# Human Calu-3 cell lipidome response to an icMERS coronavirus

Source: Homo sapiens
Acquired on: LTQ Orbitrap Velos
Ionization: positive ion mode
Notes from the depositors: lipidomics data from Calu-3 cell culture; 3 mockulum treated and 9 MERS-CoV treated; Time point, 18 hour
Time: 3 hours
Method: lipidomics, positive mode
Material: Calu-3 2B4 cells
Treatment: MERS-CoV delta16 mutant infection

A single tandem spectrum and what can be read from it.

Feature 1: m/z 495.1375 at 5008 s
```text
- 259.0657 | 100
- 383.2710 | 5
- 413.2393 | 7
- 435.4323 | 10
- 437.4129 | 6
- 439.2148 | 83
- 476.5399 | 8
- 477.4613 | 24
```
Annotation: Tentative composition C23H25ClN4NaO5+. Another ion of the same compound would help confirm this.
